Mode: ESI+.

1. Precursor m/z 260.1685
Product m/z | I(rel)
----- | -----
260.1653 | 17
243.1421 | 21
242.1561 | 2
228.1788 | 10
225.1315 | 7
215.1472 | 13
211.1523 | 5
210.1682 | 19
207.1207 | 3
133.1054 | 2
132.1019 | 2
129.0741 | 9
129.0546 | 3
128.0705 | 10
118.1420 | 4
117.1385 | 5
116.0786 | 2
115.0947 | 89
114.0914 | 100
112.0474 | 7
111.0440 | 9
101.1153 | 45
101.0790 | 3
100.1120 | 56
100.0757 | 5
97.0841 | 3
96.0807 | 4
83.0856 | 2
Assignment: Tentative composition C12H23N2O4+. What was isolated is the M+1 isotope of that ion. Retention 3.1 min.

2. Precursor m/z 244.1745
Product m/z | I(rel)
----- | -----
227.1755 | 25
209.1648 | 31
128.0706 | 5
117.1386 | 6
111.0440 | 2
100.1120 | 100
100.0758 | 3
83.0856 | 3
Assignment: Fragments with one fitting formula: 117.1386 C6H17N2+, 100.1120 C6H14N+. Formula: undetermined. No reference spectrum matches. Retention 1.4 min.

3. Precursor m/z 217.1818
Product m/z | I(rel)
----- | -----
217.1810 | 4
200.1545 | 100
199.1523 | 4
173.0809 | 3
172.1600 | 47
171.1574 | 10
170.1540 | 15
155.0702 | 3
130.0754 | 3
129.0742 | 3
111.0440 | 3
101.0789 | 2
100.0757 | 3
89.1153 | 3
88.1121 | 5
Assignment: Precursor loses NH3 to 200.1545, CH3NO to 172.1600. Formula: undetermined. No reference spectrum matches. Retention 4.9 min.

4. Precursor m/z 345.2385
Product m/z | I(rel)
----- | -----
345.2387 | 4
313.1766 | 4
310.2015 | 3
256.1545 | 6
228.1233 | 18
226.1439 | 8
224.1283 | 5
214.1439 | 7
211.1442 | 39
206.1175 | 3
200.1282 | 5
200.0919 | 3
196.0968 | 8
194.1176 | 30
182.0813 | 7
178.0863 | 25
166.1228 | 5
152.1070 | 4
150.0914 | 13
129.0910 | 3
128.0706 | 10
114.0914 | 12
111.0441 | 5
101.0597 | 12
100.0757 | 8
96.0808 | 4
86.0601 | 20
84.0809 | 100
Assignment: Tentative formulas, best first: C17H33N2O5+, score 0.88. The first would be C17H32N2O5 as [M+H]+. Under C17H33N2O5+: main product ions: 256.1545 C13H22NO4+, 228.1233 C11H18NO4+, 226.1439 C12H20NO3+, 214.1439 C11H20NO3+, 211.1442 C11H19N2O2+, 200.1282 C10H18NO3+, 182.0813 C9H12NO3+, 178.0863 C10H12NO2+, 166.1228 C10H16NO+, 150.0914 C9H12NO+, 128.0706 C6H10NO2+, 114.0914 C6H12NO+, 111.0441 C6H7O2+, 101.0597 C5H9O2+, 100.0757 C5H10NO+, 86.0601 C4H8NO+, 84.0809 C5H10N+. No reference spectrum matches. Retention 4.6 min.

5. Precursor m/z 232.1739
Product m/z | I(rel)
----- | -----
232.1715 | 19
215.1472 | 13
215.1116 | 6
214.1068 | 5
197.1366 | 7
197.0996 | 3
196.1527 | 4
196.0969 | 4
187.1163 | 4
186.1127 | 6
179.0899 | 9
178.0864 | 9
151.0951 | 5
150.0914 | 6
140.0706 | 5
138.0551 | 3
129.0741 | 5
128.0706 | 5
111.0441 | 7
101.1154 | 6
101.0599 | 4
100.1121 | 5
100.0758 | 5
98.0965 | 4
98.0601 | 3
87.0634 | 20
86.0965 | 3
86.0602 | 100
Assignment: Likely formula C11H22N2O3 ([M+H]+, ion C11H23N2O3+). What was isolated is the M+1 isotope of that ion. (p = 0.73). Retention 1.6 min.

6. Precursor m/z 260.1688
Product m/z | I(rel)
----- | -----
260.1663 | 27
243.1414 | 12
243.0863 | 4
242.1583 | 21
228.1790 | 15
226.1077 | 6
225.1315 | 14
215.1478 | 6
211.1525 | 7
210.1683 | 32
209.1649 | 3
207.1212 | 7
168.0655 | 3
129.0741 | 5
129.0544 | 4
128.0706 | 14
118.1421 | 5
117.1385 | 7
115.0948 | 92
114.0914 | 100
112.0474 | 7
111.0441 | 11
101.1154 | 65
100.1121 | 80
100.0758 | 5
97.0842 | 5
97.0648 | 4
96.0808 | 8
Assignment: Precursor loses NH3 to 243.1414, H2O to 242.1583, H2O + NH3 to 225.1315. Fragments with one fitting formula: 128.0706 C6H10NO2+, 114.0914 C6H12NO+, 100.1121 C6H14N+, 100.0758 C5H10NO+, 96.0808 C6H10N+. Formula: undetermined. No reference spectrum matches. Retention 1.8 min.

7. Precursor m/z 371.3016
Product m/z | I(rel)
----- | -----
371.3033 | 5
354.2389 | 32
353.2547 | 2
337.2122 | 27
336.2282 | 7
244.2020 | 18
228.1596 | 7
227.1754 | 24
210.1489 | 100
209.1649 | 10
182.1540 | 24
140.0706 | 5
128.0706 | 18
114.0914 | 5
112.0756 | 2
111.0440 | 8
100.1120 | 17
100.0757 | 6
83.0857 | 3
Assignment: Tentative composition C19H39N4O3+. Another ion of the same compound would help confirm this. (p = 0.89). Retention 0.7 min.
Peaks:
- 100.0757 C5H10NO+
- 100.1120 C6H14N+
- 111.0440 C6H7O2+
- 114.0914 C6H12NO+
- 128.0706 C6H10NO2+
- 140.0706 C7H10NO2+
- 182.1540 C11H20NO+
- 209.1649 C12H21N2O+
- 210.1489 C12H20NO2+
- 227.1754 C12H23N2O2+
- 228.1596 C12H22NO3+
- 244.2020 C12H26N3O2+
- 371.3033 precursor

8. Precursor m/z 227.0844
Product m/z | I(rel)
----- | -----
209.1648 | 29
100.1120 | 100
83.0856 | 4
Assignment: Tentative composition C10H13N2O4+. What was isolated is the M+2 isotope of that ion. Retention 3.0 min.

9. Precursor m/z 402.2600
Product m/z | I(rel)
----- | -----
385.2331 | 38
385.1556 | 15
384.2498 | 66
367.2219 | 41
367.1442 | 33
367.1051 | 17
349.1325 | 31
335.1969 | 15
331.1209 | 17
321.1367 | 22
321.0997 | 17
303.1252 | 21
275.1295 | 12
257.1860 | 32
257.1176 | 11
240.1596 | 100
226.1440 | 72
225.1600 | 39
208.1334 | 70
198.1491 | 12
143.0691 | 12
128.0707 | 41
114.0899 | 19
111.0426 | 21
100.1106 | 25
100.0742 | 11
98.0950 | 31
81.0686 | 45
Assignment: Likely formula C19H35N3O6 ([M+H]+, ion C19H36N3O6+). (p = 0.83). Retention 3.9 min.
Peaks:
- 111.0426 C4H5N3O+•
- 128.0707 C6H10NO2+
- 198.1491 C11H20NO2+
- 208.1334 C12H18NO2+
- 225.1600 C12H21N2O2+
- 226.1440 C12H20NO3+
- 240.1596 C13H22NO3+
- 257.1860 C13H25N2O3+
- 335.1969 C18H27N2O4+ (loss of CH9NO2)
- 367.2219 C19H31N2O5+ (loss of H2O + NH3)
- 384.2498 C19H34N3O5+ (loss of H2O)
- 385.2331 C19H33N2O6+ (loss of NH3)

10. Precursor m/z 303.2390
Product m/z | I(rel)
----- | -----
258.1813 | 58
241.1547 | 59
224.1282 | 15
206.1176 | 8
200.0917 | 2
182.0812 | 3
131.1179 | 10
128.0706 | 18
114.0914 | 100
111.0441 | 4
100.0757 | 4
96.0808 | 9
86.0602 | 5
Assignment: Precursor loses C2H7N to 258.1813. Tentative formulas, best first: C14H31N4O3+, score 0.53. The first would be C14H30N4O3 as [M+H]+. Under C14H31N4O3+: fragments: 258.1813 C12H24N3O3+, 131.1179 C6H15N2O+, 128.0706 C6H10NO2+, 114.0914 C6H12NO+, 96.0808 C6H10N+, 86.0602 C4H8NO+. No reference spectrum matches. Retention 2.3 min.

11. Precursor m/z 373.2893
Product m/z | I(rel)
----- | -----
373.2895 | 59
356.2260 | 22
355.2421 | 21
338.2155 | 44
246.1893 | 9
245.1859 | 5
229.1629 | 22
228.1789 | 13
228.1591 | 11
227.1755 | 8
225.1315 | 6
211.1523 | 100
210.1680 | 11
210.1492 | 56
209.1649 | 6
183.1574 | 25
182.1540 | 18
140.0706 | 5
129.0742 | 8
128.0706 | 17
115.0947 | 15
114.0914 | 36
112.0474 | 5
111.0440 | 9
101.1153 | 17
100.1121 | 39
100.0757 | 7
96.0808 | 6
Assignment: Tentative composition C19H38N3O4+. What was isolated is the M+1 isotope of that ion. Retention 3.9 min.

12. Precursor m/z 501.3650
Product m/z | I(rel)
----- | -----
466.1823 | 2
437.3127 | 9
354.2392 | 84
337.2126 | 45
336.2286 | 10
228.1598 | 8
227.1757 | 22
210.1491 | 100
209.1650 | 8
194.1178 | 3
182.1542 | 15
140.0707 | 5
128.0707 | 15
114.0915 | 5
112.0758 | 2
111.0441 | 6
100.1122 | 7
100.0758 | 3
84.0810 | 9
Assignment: Fragments with one fitting formula: 128.0707 C6H10NO2+, 114.0915 C6H12NO+, 111.0441 C6H7O2+, 100.1122 C6H14N+, 84.0810 C5H10N+. Tentative formulas, best first: C25H49N4O6+, score 0.11. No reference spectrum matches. Retention 5.0 min.

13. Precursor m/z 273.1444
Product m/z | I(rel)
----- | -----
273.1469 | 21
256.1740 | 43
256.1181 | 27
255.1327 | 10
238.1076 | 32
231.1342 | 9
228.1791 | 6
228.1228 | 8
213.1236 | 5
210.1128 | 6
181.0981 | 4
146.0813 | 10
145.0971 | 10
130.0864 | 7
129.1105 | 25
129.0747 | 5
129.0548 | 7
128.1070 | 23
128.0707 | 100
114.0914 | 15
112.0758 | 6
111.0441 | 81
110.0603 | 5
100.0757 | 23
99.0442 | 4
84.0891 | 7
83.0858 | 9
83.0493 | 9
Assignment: Likely formula C12H20N2O5 ([M+H]+, ion C12H21N2O5+). (p = 0.85). Retention 1.9 min.
Peaks:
- 83.0493 C5H7O+
- 83.0858 C6H11+
- 99.0442 C5H7O2+
- 100.0757 C5H10NO+
- 110.0603 C6H8NO+
- 111.0441 C6H7O2+
- 112.0758 C6H10NO+
- 114.0914 C6H12NO+
- 128.0707 C6H10NO2+
- 128.1070 C7H14NO+
- 129.0548 C6H9O3+
- 130.0864 C6H12NO2+
- 145.0971 C6H13N2O2+
- 146.0813 C6H12NO3+
- 181.0981 C9H13N2O2+ (loss of C3H8O3)
- 210.1128 C11H16NO3+ (loss of CH5NO2)
- 213.1236 C10H17N2O3+ (loss of C2H4O2)
- 228.1228 C11H18NO4+ (loss of CH3NO)
- 231.1342 C10H19N2O4+ (loss of C2H2O)
- 238.1076 C12H16NO4+ (loss of H2O + NH3)
- 256.1181 C12H18NO5+ (loss of NH3)
- 273.1469 precursor

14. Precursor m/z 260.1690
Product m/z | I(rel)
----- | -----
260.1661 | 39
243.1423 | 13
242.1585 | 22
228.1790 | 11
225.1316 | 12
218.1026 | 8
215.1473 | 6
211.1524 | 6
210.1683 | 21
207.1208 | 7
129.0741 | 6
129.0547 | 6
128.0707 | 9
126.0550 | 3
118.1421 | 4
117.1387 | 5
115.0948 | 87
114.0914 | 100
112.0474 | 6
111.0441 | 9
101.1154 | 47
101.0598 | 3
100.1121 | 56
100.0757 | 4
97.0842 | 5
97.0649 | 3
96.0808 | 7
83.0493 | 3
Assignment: Precursor loses NH3 to 243.1423, H2O to 242.1585, H2O + NH3 to 225.1316. Fragments with one fitting formula: 128.0707 C6H10NO2+, 114.0914 C6H12NO+, 100.1121 C6H14N+, 96.0808 C6H10N+. Formula: undetermined. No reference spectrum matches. Retention 2.5 min.

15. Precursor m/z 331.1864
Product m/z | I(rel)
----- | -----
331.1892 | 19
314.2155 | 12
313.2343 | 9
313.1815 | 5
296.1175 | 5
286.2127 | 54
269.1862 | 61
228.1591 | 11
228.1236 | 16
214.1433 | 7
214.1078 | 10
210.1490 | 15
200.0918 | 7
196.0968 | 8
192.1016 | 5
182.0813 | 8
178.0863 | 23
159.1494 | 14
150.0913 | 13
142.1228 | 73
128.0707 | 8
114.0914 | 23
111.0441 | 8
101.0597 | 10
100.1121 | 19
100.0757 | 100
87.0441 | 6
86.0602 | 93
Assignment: Likely formula C15H26N2O6 ([M+H]+, ion C15H27N2O6+). (p = 0.83). Retention 3.3 min.
Peaks:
- 86.0602 C4H8NO+
- 87.0441 C4H7O2+
- 100.0757 C5H10NO+
- 100.1121 C6H14N+
- 101.0597 C5H9O2+
- 111.0441 C6H7O2+
- 114.0914 C6H12NO+
- 128.0707 C6H10NO2+
- 142.1228 C8H16NO+
- 150.0913 C9H12NO+
- 159.1494 C8H19N2O+
- 178.0863 C10H12NO2+
- 182.0813 C9H12NO3+
- 196.0968 C10H14NO3+
- 200.0918 C9H14NO4+
- 210.1490 C12H20NO2+
- 214.1078 C10H16NO4+
- 214.1433 C11H20NO3+
- 228.1236 C11H18NO4+
- 228.1591 C12H22NO3+
- 269.1862 C14H25N2O3+ (loss of CH2O3)
- 331.1892 precursor

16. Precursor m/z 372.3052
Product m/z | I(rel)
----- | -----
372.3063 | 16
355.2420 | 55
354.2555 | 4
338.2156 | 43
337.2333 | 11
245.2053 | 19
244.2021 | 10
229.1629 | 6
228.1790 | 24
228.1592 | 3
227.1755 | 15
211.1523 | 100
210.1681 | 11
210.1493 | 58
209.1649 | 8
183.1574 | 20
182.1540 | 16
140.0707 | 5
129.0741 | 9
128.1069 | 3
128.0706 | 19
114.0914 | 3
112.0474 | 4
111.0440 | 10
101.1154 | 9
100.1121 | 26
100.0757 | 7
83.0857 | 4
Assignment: Fragments with one fitting formula: 140.0707 C7H10NO2+, 128.0706 C6H10NO2+, 111.0440 C6H7O2+, 100.1121 C6H14N+, 100.0757 C5H10NO+. Formula: undetermined. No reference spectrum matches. Retention 3.3 min.

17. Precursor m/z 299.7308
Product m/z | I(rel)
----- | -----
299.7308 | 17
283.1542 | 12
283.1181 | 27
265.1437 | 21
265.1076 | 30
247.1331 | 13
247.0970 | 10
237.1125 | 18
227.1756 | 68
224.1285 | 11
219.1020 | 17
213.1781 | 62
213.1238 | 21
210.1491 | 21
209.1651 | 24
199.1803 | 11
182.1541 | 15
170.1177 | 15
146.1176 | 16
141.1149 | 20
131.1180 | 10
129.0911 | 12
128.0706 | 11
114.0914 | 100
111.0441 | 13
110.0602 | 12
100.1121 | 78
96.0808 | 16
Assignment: Fragments with one fitting formula: 96.0808 C6H10N+. Formula: undetermined. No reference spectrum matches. Retention 5.0 min.

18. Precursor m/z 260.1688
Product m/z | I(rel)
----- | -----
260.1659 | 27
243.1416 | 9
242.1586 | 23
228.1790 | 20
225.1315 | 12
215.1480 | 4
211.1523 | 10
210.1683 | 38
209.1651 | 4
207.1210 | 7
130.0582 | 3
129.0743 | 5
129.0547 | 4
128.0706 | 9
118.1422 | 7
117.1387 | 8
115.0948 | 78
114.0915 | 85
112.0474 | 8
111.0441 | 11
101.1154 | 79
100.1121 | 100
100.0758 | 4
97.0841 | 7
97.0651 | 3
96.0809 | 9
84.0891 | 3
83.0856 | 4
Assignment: Precursor loses H2O to 242.1586, H2O + NH3 to 225.1315. Fragments with one fitting formula: 128.0706 C6H10NO2+, 114.0915 C6H12NO+, 100.1121 C6H14N+, 96.0809 C6H10N+. Formula: undetermined. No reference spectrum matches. Retention 1.3 min.

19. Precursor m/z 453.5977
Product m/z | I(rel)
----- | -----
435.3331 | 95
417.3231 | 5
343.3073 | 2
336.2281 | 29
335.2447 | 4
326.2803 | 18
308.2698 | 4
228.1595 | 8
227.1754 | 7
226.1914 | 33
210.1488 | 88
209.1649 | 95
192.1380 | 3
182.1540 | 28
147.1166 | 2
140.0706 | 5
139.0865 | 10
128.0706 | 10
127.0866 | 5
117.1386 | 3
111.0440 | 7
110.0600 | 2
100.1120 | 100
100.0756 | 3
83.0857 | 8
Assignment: Fragments with one fitting formula: 139.0865 C7H11N2O+, 128.0706 C6H10NO2+, 127.0866 C6H11N2O+, 111.0440 C6H7O2+, 100.1120 C6H14N+, 83.0857 C6H11+. Formula: undetermined. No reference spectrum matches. Retention 4.7 min.

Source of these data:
Source given for the study: environmental samples
MS platform: Q Exactive
Study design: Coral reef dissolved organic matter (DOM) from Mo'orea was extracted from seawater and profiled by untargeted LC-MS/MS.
Method: Q Exactive LC-MS/MS, PPL extract
Material: seawater DOM (PPL extract)
Setting: coral reef, Mo'orea
Title: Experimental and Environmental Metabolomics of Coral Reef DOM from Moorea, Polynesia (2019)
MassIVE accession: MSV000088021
